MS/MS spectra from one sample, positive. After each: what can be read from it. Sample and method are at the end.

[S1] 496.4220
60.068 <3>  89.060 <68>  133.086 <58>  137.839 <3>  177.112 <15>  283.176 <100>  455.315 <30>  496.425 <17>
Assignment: Likely formula C26H54O7 ([M+NH4]+, ion C26H58NO7+). tR 686 s.
Peaks: 496.425 C26H58NO7+ precursor; 283.176 C12H27O7+
Chance of each structure for C26H54O7 [M+NH4]+: 3,6,9,12,15,18-Hexaoxadotriacontan-1-ol, CCCCCCCCCCCCCCOCCOCCOCCOCCOCCOCCO: 0.30; CCCCCCCCCCCCC(C)OCCOCCOCCOCCOCCOCCO (in silico): 0.07; something else: 0.63

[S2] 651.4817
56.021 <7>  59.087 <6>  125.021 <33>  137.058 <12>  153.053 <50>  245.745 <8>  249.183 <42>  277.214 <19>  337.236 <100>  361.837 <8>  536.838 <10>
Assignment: Best ion formula, uncertain: C36H68NaO8+. tR 686 s.
Peaks: 337.236 C18H34NaO4+; 277.214 C16H30NaO2+; 249.183 C14H26NaO2+; 153.053 C6H10NaO3+; 137.058 C6H10NaO2+; 125.021 C4H6NaO3+

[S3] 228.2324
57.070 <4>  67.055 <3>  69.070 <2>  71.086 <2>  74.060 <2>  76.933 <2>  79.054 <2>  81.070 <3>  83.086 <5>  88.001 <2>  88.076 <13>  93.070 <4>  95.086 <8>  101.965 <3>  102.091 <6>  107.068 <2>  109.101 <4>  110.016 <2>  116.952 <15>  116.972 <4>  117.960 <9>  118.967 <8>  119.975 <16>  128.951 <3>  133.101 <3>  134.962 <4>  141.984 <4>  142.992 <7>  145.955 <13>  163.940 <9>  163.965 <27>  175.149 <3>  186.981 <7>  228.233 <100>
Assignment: Ion formula C14H30NO+; adduct and structure open. tR 684 s.

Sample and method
Mass spectrometer: Q Exactive
Material: Pickles
Method: reverse phase C18, positive ESI, Q Exactive
Extract: methanol-water 1:1
Dataset: Burger ingredients common human diet
